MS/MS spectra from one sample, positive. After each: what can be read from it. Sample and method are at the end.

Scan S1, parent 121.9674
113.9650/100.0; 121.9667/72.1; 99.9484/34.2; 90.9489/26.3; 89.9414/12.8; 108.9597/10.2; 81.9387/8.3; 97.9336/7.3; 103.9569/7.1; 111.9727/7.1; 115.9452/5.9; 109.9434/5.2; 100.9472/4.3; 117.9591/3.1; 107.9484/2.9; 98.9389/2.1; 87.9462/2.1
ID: Reads as inorganic or metal-containing ion. Confidence 0.80. tR 9.1 min.

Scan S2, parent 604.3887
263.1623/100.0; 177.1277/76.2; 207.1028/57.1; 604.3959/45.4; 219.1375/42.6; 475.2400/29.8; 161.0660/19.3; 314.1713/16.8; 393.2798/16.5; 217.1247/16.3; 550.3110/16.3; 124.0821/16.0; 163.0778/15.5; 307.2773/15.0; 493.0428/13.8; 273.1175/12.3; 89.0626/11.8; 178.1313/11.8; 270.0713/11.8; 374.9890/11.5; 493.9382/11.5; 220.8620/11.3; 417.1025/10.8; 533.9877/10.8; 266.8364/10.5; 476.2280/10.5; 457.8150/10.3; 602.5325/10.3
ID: Best ion formula, uncertain: C34H54NO8+. A better scan would help confirm this. tR 9.1 min.

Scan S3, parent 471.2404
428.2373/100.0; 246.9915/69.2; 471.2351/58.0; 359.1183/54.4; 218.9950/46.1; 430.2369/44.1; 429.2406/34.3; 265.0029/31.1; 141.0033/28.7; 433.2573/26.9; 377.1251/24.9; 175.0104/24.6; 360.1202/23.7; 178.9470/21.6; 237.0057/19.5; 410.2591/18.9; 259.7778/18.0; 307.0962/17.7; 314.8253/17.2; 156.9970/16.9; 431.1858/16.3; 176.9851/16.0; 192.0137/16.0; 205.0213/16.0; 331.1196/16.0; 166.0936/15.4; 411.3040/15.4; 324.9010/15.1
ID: Neutral losses: HNCO to 428.2373. No formula scored well. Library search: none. tR 9.0 min.

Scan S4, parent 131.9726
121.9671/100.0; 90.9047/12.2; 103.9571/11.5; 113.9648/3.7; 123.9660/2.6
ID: Reads as inorganic or metal-containing ion. Confidence 0.80. tR 8.9 min.

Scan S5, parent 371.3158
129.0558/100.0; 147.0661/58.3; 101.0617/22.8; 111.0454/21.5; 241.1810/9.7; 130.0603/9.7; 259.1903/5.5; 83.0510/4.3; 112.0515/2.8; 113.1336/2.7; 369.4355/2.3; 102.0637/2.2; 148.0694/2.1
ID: Composition C22H43O4+; not identified further. A better scan would help confirm this. Confidence 0.95. tR 8.9 min.
Peaks:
111.0454: C6H7O2+
129.0558: C6H9O3+
147.0661: C6H11O4+
241.1810: C14H25O3+

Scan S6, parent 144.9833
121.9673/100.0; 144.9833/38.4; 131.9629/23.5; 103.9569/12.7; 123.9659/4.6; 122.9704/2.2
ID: Best ion formula, uncertain: C5H2N2NaS+. The call may need more than this one scan. Some main peaks are unassigned, so the spectrum may be mixed. tR 9.1 min.

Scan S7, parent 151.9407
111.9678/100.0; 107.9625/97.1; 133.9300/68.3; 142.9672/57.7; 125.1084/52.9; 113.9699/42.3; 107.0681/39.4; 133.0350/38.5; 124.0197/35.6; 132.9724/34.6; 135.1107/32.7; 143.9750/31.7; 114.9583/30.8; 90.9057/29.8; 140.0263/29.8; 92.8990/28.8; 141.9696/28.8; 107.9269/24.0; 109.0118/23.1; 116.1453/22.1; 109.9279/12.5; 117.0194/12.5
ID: Reads as inorganic or metal-containing ion. Confidence 0.65. tR 8.9 min.

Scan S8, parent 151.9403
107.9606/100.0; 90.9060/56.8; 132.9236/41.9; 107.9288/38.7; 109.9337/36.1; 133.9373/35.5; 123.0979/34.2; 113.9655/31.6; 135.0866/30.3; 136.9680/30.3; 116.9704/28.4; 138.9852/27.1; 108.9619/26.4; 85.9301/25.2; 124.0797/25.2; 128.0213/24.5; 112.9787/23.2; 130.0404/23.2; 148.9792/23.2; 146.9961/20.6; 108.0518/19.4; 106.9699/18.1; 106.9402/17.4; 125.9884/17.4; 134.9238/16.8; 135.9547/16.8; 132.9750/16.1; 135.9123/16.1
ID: Reads as inorganic or metal-containing ion. Confidence 0.65. tR 9.0 min.

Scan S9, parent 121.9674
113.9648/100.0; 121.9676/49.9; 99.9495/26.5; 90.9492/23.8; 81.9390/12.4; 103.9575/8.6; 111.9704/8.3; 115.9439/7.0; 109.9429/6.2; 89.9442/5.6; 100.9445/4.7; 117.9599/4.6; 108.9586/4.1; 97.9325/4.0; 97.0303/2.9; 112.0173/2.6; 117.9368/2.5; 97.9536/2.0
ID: Reads as inorganic or metal-containing ion. Confidence 0.80. tR 9.1 min.

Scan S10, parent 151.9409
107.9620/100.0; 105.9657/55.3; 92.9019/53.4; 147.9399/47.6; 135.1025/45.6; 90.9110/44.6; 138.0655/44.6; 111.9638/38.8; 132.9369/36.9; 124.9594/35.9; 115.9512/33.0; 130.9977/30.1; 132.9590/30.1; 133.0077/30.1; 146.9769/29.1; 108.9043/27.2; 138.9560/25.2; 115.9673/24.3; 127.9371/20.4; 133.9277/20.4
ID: Reads as inorganic or metal-containing ion. Confidence 0.65. tR 9.0 min.

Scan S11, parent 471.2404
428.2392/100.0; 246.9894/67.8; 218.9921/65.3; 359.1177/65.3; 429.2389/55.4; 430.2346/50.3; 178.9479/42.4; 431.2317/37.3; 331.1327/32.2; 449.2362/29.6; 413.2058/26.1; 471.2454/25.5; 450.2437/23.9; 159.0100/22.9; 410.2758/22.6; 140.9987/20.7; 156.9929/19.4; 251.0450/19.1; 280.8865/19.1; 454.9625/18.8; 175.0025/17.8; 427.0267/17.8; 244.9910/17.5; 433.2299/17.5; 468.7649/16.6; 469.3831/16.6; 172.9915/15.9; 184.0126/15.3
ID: Neutral losses: HNCO to 428.2392. No formula scored well. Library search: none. tR 8.9 min.

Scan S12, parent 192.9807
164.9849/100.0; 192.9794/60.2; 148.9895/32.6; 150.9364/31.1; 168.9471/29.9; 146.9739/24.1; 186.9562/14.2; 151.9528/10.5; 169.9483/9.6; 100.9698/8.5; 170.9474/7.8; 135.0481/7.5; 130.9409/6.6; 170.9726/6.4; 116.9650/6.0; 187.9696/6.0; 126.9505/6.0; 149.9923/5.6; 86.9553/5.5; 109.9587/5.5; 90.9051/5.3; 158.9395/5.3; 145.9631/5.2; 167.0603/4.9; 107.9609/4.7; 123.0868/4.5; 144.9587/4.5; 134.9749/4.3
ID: Reads as inorganic or metal-containing ion. Confidence 0.80. tR 9.1 min.

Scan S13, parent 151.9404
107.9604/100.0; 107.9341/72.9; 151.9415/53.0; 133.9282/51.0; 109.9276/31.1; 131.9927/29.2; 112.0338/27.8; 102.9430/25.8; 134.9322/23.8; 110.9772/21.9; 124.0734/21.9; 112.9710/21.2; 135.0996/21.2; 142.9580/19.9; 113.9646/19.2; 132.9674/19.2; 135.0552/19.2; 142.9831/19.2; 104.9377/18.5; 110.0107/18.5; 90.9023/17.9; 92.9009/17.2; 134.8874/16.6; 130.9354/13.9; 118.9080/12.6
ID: Reads as inorganic or metal-containing ion. Confidence 0.65. tR 9.1 min.

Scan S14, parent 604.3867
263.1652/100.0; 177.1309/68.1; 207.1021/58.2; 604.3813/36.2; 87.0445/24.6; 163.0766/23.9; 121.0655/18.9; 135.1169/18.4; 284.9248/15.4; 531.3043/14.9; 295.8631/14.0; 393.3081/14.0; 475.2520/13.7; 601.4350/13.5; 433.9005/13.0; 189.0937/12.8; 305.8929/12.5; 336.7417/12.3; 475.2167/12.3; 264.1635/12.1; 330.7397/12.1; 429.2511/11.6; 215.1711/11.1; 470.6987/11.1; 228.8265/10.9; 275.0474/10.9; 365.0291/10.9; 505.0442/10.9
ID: [M+NH4]+ of C34H50O8; probably Cc1cc(CCC(=O)OCCOCCOCCOC(=O)CCc2cc(C)c(O)c(C(C)(C)C)c2)cc(C(C)(C)C)c1O or a near isomer. tR 9.0 min.

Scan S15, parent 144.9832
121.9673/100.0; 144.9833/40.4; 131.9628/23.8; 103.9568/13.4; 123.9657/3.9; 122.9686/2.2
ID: Best ion formula, uncertain: C5H2N2NaS+. The call may need more than this one scan. Some main peaks are unassigned, so the spectrum may be mixed. tR 9.1 min.

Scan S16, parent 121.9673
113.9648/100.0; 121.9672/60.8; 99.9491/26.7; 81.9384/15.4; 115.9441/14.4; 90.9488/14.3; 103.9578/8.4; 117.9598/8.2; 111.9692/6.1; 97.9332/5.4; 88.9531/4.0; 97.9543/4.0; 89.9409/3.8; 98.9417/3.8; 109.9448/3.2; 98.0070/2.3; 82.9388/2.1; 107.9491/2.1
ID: Reads as inorganic or metal-containing ion. Confidence 0.80. tR 9.1 min.

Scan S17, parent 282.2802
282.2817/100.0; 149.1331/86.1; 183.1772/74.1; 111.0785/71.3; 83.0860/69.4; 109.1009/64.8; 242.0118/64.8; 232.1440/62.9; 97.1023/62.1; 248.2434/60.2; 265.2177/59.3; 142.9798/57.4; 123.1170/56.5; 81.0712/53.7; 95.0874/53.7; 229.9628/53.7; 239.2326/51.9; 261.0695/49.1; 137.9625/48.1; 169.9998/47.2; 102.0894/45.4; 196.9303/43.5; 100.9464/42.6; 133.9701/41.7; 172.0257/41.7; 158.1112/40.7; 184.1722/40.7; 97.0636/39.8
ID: Best ion formula, uncertain: C18H36NO+. Some main peaks are unassigned, so the spectrum may be mixed. tR 9.0 min.

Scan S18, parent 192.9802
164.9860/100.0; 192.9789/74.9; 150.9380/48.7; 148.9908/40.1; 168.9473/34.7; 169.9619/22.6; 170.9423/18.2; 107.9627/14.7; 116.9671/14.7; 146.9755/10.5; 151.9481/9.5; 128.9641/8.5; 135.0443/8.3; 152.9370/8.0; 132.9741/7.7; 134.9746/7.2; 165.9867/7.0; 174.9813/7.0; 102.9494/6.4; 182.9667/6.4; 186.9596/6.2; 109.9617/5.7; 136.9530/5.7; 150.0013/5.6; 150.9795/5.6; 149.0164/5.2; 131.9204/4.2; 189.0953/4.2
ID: Reads as inorganic or metal-containing ion. Confidence 0.80. tR 9.1 min.

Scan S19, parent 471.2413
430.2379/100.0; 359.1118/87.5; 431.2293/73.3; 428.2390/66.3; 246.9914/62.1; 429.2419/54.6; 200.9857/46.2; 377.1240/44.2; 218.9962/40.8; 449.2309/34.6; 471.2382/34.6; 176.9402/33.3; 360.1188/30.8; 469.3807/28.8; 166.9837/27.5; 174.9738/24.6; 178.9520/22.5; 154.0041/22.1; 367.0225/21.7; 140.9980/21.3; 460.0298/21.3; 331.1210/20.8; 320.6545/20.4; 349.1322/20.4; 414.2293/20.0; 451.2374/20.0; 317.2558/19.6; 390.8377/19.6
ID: Neutral losses: HF to 451.2374, HNCO to 428.2390. No formula scored well. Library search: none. tR 8.9 min.

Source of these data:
MS platform: maXis 4G
Study design: Plasma from portal vein and peripheral blood of germ-free and specific-pathogen-free mice was profiled to see how the gut microbiota shapes circulating metabolites such as bile acids. Each sample was run undiluted and at 10x dilution.
Run type: blank
Data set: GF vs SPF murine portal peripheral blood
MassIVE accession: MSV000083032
